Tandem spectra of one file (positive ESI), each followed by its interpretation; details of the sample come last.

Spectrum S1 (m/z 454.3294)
86.0970 | 86 [C5H12N+];
89.0602 | 35;
93.0702 | 40;
95.0496 | 32;
95.0861 | 30;
104.1074 | 999 [C5H14NO+];
107.0859 | 38;
109.1016 | 34;
123.0806 | 31;
124.9998 | 63 [C2H6O4P+];
133.1009 | 36;
135.0806 | 33;
184.0732 | 145 [C5H15NO4P+];
454.3311 | 186 [C22H49NO6P+ (precursor)]
Interpretation: Probably LPC O-14:0, C22H48NO6P, as [M+H]+. (p = 0.71). Observed at 9.8 min.

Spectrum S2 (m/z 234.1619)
81.0704 | 152 [C6H9+];
83.0501 | 64 [C5H7O+];
83.0861 | 357 [C6H11+];
85.0655 | 71 [C5H9O+];
88.0765 | 57 [C4H10NO+];
91.0550 | 143 [C7H7+];
93.0704 | 112 [C7H9+];
95.0859 | 141 [C7H11+];
97.0652 | 180 [C6H9O+];
97.1018 | 257 [C7H13+];
100.0760 | 96 [C5H10NO+];
107.0861 | 154 [C8H11+];
110.0608 | 62 [C6H8NO+];
111.0810 | 83 [C7H11O+];
114.0917 | 61 [C6H12NO+];
119.0861 | 88 [C9H11+];
121.1015 | 138 [C9H13+];
124.1596 | 55;
125.0966 | 83 [C8H13O+];
139.1121 | 74 [C9H15O+ (C4H5N3 lost)];
146.1047 | 88;
160.0850 | 125;
160.1204 | 87;
161.0964 | 251 [C11H13O+ (C2H7N3 lost)];
163.0735 | 58 [C8H9N3O+•];
163.1481 | 384 [C12H19+ (CHN3O lost)];
174.1001 | 166;
174.1364 | 165;
175.1117 | 74 [C12H15O+ (CH5N3 lost)];
181.1592 | 220;
188.1521 | 132;
198.1856 | 178;
202.0947 | 169;
216.1035 | 94;
216.1465 | 186;
234.1597 | 999 [C13H20N3O+ (precursor)]
Interpretation: Tentative composition C13H20N3O+. (p = 0.73). Observed at 9.8 min.

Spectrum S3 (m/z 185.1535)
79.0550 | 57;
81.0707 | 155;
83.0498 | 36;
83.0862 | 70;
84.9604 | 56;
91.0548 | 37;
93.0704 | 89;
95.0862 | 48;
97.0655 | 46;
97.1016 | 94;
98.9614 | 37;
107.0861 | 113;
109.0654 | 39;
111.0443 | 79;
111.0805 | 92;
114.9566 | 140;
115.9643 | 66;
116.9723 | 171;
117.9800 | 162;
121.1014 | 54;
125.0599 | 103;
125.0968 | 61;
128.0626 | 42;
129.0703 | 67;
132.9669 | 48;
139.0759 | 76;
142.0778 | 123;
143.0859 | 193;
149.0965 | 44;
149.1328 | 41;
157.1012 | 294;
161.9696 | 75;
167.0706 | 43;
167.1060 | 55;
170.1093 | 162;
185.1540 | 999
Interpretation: C11H21O2+; most likely C11H20O2 as [M+H]+. No structure assigned. Observed at 9.7 min.

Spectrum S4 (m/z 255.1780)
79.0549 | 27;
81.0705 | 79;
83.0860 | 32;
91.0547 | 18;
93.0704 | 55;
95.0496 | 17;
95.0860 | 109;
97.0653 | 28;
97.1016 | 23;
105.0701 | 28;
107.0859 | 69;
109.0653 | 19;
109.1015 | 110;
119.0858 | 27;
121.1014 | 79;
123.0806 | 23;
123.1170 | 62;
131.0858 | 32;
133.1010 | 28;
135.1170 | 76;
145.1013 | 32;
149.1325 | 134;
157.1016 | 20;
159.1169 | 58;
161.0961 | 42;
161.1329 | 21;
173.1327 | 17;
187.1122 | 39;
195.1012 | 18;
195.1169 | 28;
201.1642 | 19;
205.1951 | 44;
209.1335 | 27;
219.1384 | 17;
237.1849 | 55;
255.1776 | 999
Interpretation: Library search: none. Candidate ion formulas, none certain: C15H27OS+ (score 0.39, explains 79%). By mass alone: 149.1325 C11H17+, 135.1170 C10H15+, 123.1170 C9H15+, 123.0806 C8H11O+, 121.1014 C9H13+, 109.1015 C8H13+, 109.0653 C7H9O+, 107.0859 C8H11+, 97.1016 C7H13+, 97.0653 C6H9O+, 95.0860 C7H11+, 95.0496 C6H7O+, 93.0704 C7H9+, 83.0860 C6H11+, 81.0705 C6H9+, 79.0549 C6H7+. Observed at 9.7 min.

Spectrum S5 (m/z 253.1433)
95.0496 | 62 [C6H7O+];
119.0859 | 37;
123.0443 | 31;
137.0598 | 252 [C8H9O2+];
141.0911 | 34;
165.0547 | 198 [C9H9O3+ (C5H12O lost)];
179.1067 | 999 [C11H15O2+ (C3H6O2 lost)];
193.1225 | 34;
195.1378 | 30;
221.1171 | 160 [C13H17O3+ (CH4O lost)];
221.1438 | 47;
253.1429 | 74 [C14H21O4+ (precursor)]
Interpretation: C14H21O4+; most likely C14H20O4 as [M+H]+. No structure assigned. (p = 0.89). Observed at 9.6 min.

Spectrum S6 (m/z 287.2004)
81.0705 | 232 [C6H9+];
93.0704 | 216 [C7H9+];
95.0861 | 211 [C7H11+];
105.0703 | 209 [C8H9+];
107.0859 | 204 [C8H11+];
109.0655 | 172 [C7H9O+];
109.1015 | 219 [C8H13+];
119.0857 | 306 [C9H11+];
121.1015 | 256 [C9H13+];
131.0857 | 198 [C10H11+];
133.1013 | 307;
143.0859 | 211 [C11H11+];
145.1012 | 296;
149.0966 | 191 [C10H13O+];
157.1012 | 378;
159.1171 | 322 [C12H15+];
169.1009 | 200 [C13H13+];
171.1169 | 292 [C13H15+];
173.1324 | 309 [C13H17+];
183.1172 | 226 [C14H15+];
185.0963 | 229 [C13H13O+];
185.1325 | 382 [C14H17+];
187.1119 | 209 [C13H15O+];
195.1174 | 188;
199.1113 | 257 [C14H15O+ (C5H12O lost)];
199.1481 | 246 [C15H19+ (C4H8O2 lost)];
209.1336 | 179 [C16H17+ (C3H10O2 lost)];
213.1277 | 306 [C15H17O+ (C4H10O lost)];
219.1012 | 178;
227.1058 | 318;
227.1426 | 587;
229.1223 | 204 [C15H17O2+ (C4H10 lost)];
241.1585 | 338 [C17H21O+ (C2H6O lost)];
269.1540 | 600;
269.1899 | 393 [C19H25O+ (H2O lost)];
287.2006 | 999 [C19H27O2+ (precursor)]
Interpretation: Composition C19H27O2+; not identified further. (p = 1.00). Observed at 9.8 min.

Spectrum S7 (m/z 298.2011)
81.0705 | 176 [C6H9+];
83.0861 | 133 [C6H11+];
85.0651 | 119 [C5H9O+];
91.0545 | 125 [C7H7+];
93.0707 | 118 [C7H9+];
95.0861 | 339 [C7H11+];
105.0708 | 115 [C8H9+];
107.0858 | 191 [C8H11+];
109.0654 | 110 [C7H9O+];
109.1017 | 227 [C8H13+];
119.0859 | 221 [C9H11+];
121.1014 | 139 [C9H13+];
127.0756 | 147 [C7H11O2+];
128.0789 | 109;
131.0859 | 113 [C10H11+];
133.1015 | 221;
137.0963 | 622 [C9H13O+];
147.1172 | 125 [C11H15+];
157.1012 | 111;
161.0964 | 177 [C11H13O+];
173.0960 | 120;
175.1121 | 128;
179.1069 | 184 [C11H15O2+];
202.1315 | 269;
203.1431 | 339 [C14H19O+ (C2H9NO3 lost)];
221.1532 | 193 [C14H21O2+ (C2H7NO2 lost)];
228.1105 | 167;
231.1376 | 357 [C15H19O2+ (CH9NO2 lost)];
238.1285 | 127;
239.2370 | 999;
245.1540 | 135 [C16H21O2+ (2 H2O + NH3 lost)];
249.1490 | 196 [C15H21O3+ (CH7NO lost)];
263.1647 | 329 [C16H23O3+ (H2O + NH3 lost)];
263.2007 | 187;
280.1783 | 204;
281.1763 | 141 [C16H25O4+ (NH3 lost)]
Interpretation: C16H28NO4+; most likely C16H24O4 as [M+NH4]+. No structure assigned. (p = 0.94). Observed at 9.8 min.

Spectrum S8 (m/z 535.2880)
79.0549 | 199 [C6H7+];
81.0705 | 203 [C6H9+];
93.0705 | 236 [C7H9+];
95.0498 | 228 [C6H7O+];
95.0860 | 346 [C7H11+];
99.0446 | 231 [C5H7O2+];
105.0706 | 198 [C8H9+];
107.0860 | 265 [C8H11+];
109.0652 | 228 [C7H9O+];
109.1016 | 230 [C8H13+];
111.0448 | 127 [C6H7O2+];
119.0860 | 195 [C9H11+];
121.0651 | 175 [C8H9O+];
121.1019 | 185 [C9H13+];
123.0808 | 190 [C8H11O+];
125.0965 | 161 [C8H13O+];
131.0858 | 219 [C10H11+];
133.1013 | 261;
135.0809 | 216 [C9H11O+];
135.1170 | 143 [C10H15+];
137.0965 | 176 [C9H13O+];
143.0863 | 150 [C11H11+];
145.1015 | 289;
149.0958 | 125 [C10H13O+];
151.0756 | 129 [C9H11O2+];
157.1008 | 166;
159.1175 | 195 [C12H15+];
161.0963 | 141 [C11H13O+];
165.0909 | 172 [C10H13O2+];
173.0966 | 149;
173.1325 | 140 [C13H17+];
187.1122 | 147 [C13H15O+];
201.0908 | 147 [C13H13O2+];
211.1112 | 131;
517.3732 | 122;
535.2863 | 999 [C27H44NaO9+ (precursor)]
Interpretation: C27H44NaO9+; most likely C27H44O9 as [M+Na]+. No structure assigned. This ion alone may not settle the call. (p = 0.87). Observed at 9.9 min.

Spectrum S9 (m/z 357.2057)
81.0706 | 208 [C6H9+];
91.0546 | 198 [C7H7+];
93.0702 | 274 [C7H9+];
95.0499 | 220 [C6H7O+];
95.0861 | 289 [C7H11+];
105.0703 | 327 [C8H9+];
107.0857 | 358 [C8H11+];
109.0653 | 192 [C7H9O+];
119.0858 | 257 [C9H11+];
121.1014 | 256 [C9H13+];
123.0808 | 191 [C8H11O+];
131.0857 | 281 [C10H11+];
133.1013 | 342;
135.0806 | 177 [C9H11O+];
143.0857 | 173 [C11H11+];
145.1013 | 244;
149.0964 | 174 [C10H13O+];
157.1013 | 270;
159.0806 | 224 [C11H11O+];
159.1168 | 266 [C12H15+];
161.0969 | 207 [C11H13O+];
171.1170 | 226 [C13H15+];
173.0957 | 255;
183.1174 | 171 [C14H15+];
187.1122 | 186 [C13H15O+];
201.1278 | 183 [C14H17O+];
209.1331 | 193 [C16H17+];
213.1276 | 185 [C15H17O+];
237.1277 | 189 [C17H17O+];
240.2323 | 706;
283.1696 | 192 [C19H23O2+ (C3H6O2 lost)];
297.1490 | 232 [C19H21O3+ (C3H8O lost)];
311.2007 | 206 [C21H27O2+ (CH2O2 lost)];
325.1438 | 173;
339.1964 | 430 [C22H27O3+ (H2O lost)];
357.2067 | 999 [C22H29O4+ (precursor)]
Interpretation: Composition C22H29O4+; not identified further. (p = 1.00). Observed at 9.6 min.

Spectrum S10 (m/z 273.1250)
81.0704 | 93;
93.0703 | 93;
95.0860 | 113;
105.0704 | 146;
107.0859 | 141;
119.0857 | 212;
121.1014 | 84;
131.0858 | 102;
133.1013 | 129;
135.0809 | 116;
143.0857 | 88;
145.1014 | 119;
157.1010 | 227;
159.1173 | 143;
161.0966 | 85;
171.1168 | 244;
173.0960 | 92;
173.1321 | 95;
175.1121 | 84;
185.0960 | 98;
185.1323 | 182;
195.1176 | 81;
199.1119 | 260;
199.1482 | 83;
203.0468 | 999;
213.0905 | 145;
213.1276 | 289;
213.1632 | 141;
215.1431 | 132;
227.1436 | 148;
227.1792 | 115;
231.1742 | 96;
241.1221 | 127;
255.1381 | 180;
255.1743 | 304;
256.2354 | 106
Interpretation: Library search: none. No formula scored well. By mass alone: 171.1168 C13H15+, 159.1173 C12H15+, 143.0857 C11H11+, 135.0809 C9H11O+, 131.0858 C10H11+, 121.1014 C9H13+, 119.0857 C9H11+, 107.0859 C8H11+, 105.0704 C8H9+, 95.0860 C7H11+, 93.0703 C7H9+, 81.0704 C6H9+. Observed at 9.8 min.

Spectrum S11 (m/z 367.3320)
81.0706 | 241 [C6H9+];
93.0705 | 227 [C7H9+];
95.0497 | 189 [C6H7O+];
95.0861 | 249 [C7H11+];
105.0702 | 203 [C8H9+];
107.0860 | 298 [C8H11+];
109.0652 | 152 [C7H9O+];
109.1014 | 257 [C8H13+];
119.0858 | 261 [C9H11+];
121.1015 | 226 [C9H13+];
123.1168 | 155 [C9H15+];
133.1013 | 224;
135.0804 | 186 [C9H11O+];
145.1012 | 162;
147.1170 | 171 [C11H15+];
151.0759 | 173 [C9H11O2+];
151.1115 | 317 [C10H15O+];
157.1009 | 184;
159.0806 | 159 [C11H11O+];
159.1169 | 227 [C12H15+];
161.0959 | 204 [C11H13O+];
171.1171 | 158 [C13H15+];
173.0964 | 211;
177.0908 | 188 [C11H13O2+];
183.1855 | 548 [C11H23N2+];
197.1321 | 153 [C15H17+];
229.1227 | 185;
243.1380 | 190;
257.1538 | 151;
271.1693 | 178;
289.1800 | 167;
317.1729 | 155;
331.1908 | 165;
349.3211 | 453 [C22H41N2O+ (H2O lost)];
350.2051 | 268;
367.3318 | 999 [C22H43N2O2+ (precursor)]
Interpretation: [M+H]+ of C22H42N2O2, probably 1,13-diazacyclotetracosane-2,14-dione, O=C1CCCCCCCCCCNC(=O)CCCCCCCCCCN1. This scan alone may not settle the call. (p = 0.71). Observed at 9.5 min.
Possible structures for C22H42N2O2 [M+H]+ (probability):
- 1,13-diazacyclotetracosane-2,14-dione, O=C1CCCCCCCCCCNC(=O)CCCCCCCCCCN1 0.71
- something else 0.29

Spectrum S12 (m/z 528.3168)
79.0548 | 255 [C6H7+];
81.0705 | 311 [C6H9+];
91.0548 | 377 [C7H7+];
93.0704 | 372 [C7H9+];
95.0860 | 330 [C7H11+];
105.0703 | 441 [C8H9+];
107.0859 | 294 [C8H11+];
109.1015 | 223 [C8H13+];
117.0702 | 314 [C9H9+];
119.0858 | 482 [C9H11+];
121.1014 | 330 [C9H13+];
129.0700 | 196 [C10H9+];
131.0856 | 588 [C10H11+];
133.1012 | 500;
135.1169 | 253 [C10H15+];
141.0698 | 160 [C11H9+];
143.0855 | 156 [C11H11+];
145.1012 | 570;
147.1168 | 299 [C11H15+];
155.0854 | 160 [C12H11+];
157.1012 | 224;
159.1168 | 479 [C12H15+];
161.1324 | 279 [C12H17+];
169.1012 | 302 [C13H13+];
171.1167 | 213 [C13H15+];
173.1325 | 550 [C13H17+];
175.1481 | 248 [C13H19+];
183.1167 | 279 [C14H15+];
187.1119 | 152 [C13H15O+];
187.1481 | 197 [C14H19+];
197.1324 | 272 [C15H17+];
213.1637 | 327 [C16H21+];
215.1794 | 999 [C16H23+];
229.1950 | 463 [C17H25+];
239.1794 | 614 [C18H23+];
257.1899 | 526 [C18H25O+]
Interpretation: Tentative composition C27H46NO9+. (p = 0.60). Observed at 9.7 min.

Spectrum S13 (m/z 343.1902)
81.0706 | 226 [C6H9+];
93.0702 | 206 [C7H9+];
95.0497 | 180 [C6H7O+];
95.0859 | 259 [C7H11+];
105.0703 | 193 [C8H9+];
107.0861 | 277 [C8H11+];
109.1016 | 289 [C8H13+];
119.0861 | 262 [C9H11+];
121.1012 | 185 [C9H13+];
130.0501 | 265;
133.1014 | 234;
137.0964 | 177 [C9H13O+];
143.0855 | 205 [C11H11+];
145.1017 | 226;
147.0798 | 237;
157.1010 | 269;
159.0808 | 192 [C11H11O+];
159.1166 | 215 [C12H15+];
171.1169 | 182 [C13H15+];
173.0959 | 222;
173.1329 | 203 [C13H17+];
183.1161 | 199;
187.1117 | 209 [C13H15O+];
195.1165 | 238 [C15H15+];
201.1279 | 186 [C14H17O+];
209.1329 | 189 [C16H17+];
223.1486 | 190 [C17H19+];
240.2321 | 520;
255.1381 | 192 [C17H19O2+ (C4H8O2 lost)];
269.1541 | 209 [C18H21O2+ (C3H6O2 lost)];
283.1336 | 185 [C18H19O3+ (C3H8O lost)];
283.1696 | 252 [C19H23O2+ (C2H4O2 lost)];
297.1490 | 170 [C19H21O3+ (C2H6O lost)];
297.1854 | 242 [C20H25O2+ (CH2O2 lost)];
325.1804 | 282 [C21H25O3+ (H2O lost)];
343.1902 | 999 [C21H27O4+ (precursor)]
Interpretation: Composition C21H27O4+; not identified further. (p = 0.99). Observed at 9.6 min.

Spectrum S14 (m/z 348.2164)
81.0705 | 185 [C6H9+];
83.0498 | 245 [C5H7O+];
93.0703 | 174 [C7H9+];
95.0859 | 195 [C7H11+];
97.0653 | 229 [C6H9O+];
101.0602 | 293 [C5H9O2+];
107.0858 | 153 [C8H11+];
109.1016 | 151 [C8H13+];
111.0444 | 999 [C6H7O2+];
115.0757 | 442 [C6H11O2+];
121.1017 | 181 [C9H13+];
129.0547 | 659 [C6H9O3+];
133.1015 | 188;
135.0804 | 179 [C9H11O+];
135.1167 | 272 [C10H15+];
143.0704 | 508 [C7H11O3+];
145.1013 | 164;
147.0654 | 234 [C6H11O4+];
153.1275 | 480 [C10H17O+];
157.1012 | 178;
159.0024 | 154;
161.0809 | 572 [C7H13O4+];
171.1163 | 162 [C13H15+];
171.1383 | 143 [C10H19O2+];
185.1537 | 176 [C11H21O2+];
201.0130 | 205;
219.0238 | 178;
219.1749 | 352 [C15H23O+];
267.1746 | 395 [C19H23O+ (CH7NO3 lost)];
271.1691 | 305 [C18H23O2+ (C2H7NO2 lost)];
281.1767 | 162;
285.1848 | 503 [C19H25O2+ (CH5NO2 lost)];
313.1776 | 719;
316.1610 | 165;
331.1869 | 676;
348.2185 | 502 [C20H30NO4+ (precursor)]
Interpretation: C20H30NO4+; most likely C20H26O4 as [M+NH4]+. No structure assigned. (p = 0.70). Observed at 9.7 min.

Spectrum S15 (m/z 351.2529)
81.0704 | 380 [C6H9+];
91.0548 | 289 [C7H7+];
93.0704 | 405 [C7H9+];
95.0860 | 478 [C7H11+];
105.0703 | 593 [C8H9+];
107.0860 | 508 [C8H11+];
109.0650 | 207 [C7H9O+];
109.1016 | 374 [C8H13+];
119.0857 | 518 [C9H11+];
121.1014 | 510 [C9H13+];
127.1117 | 311 [C8H15O+];
131.0857 | 343 [C10H11+];
133.1014 | 577;
135.1169 | 361 [C10H15+];
143.0855 | 228 [C11H11+];
145.1013 | 484;
147.1168 | 588 [C11H15+];
149.0964 | 219 [C10H13O+];
149.1327 | 204 [C11H17+];
155.1062 | 228 [C9H15O2+];
157.1012 | 344;
159.1169 | 434 [C12H15+];
161.1326 | 760 [C12H17+];
163.1119 | 441 [C11H15O+];
171.1167 | 415 [C13H15+];
173.1327 | 368 [C13H17+];
175.1480 | 503 [C13H19+];
185.1326 | 321 [C14H17+];
189.1272 | 213 [C13H17O+];
199.1483 | 241;
241.1951 | 569 [C18H25+];
247.1694 | 393 [C16H23O2+];
259.2056 | 999 [C18H27O+ (C3H8O3 lost)];
273.1856 | 212 [C18H25O2+ (C3H10O2 lost)];
333.2417 | 530;
351.2558 | 491 [C21H35O4+ (precursor)]
Interpretation: Tentatively the lipid MG 18:4 (C21H34O4, [M+H]+). (p = 0.69). Observed at 9.9 min.

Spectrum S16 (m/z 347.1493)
81.0705 | 669 [C6H9+];
93.0703 | 674 [C7H9+];
95.0860 | 906 [C7H11+];
105.0700 | 672 [C8H9+];
107.0858 | 827 [C8H11+];
109.0651 | 730 [C7H9O+];
109.1015 | 558 [C8H13+];
111.0809 | 569 [C7H11O+];
119.0859 | 940 [C9H11+];
121.0649 | 546 [C8H9O+];
121.1016 | 745 [C9H13+];
131.0856 | 665 [C10H11+];
133.1014 | 727;
135.0808 | 626 [C9H11O+];
145.1013 | 708;
157.1010 | 848;
159.1169 | 828 [C12H15+];
161.0961 | 551 [C11H13O+];
171.1171 | 751 [C13H15+];
173.1328 | 640 [C13H17+];
185.0963 | 553 [C13H13O+];
185.1321 | 655 [C14H17+];
199.1111 | 703;
227.1072 | 842 [C15H15O2+];
227.1427 | 574 [C16H19O+];
241.1232 | 588 [C16H17O2+];
241.1586 | 542 [C17H21O+];
255.1383 | 680 [C17H19O2+ (C2H4O4 lost)];
269.1535 | 715 [C18H21O2+ (CH2O4 lost)];
287.1643 | 917;
301.1430 | 999;
315.1587 | 915;
315.1954 | 543;
329.1742 | 699;
329.2110 | 751;
347.1473 | 768 [C19H23O6+ (precursor)]
Interpretation: C19H23O6+; most likely C19H22O6 as [M+H]+. No structure assigned. (p = 0.84). Observed at 9.8 min.

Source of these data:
Source given for the study: environmental samples
MS platform: Q Exactive
Preparation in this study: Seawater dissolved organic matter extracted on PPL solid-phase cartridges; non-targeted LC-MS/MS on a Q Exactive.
Extract: PPL solid-phase extraction
Setting: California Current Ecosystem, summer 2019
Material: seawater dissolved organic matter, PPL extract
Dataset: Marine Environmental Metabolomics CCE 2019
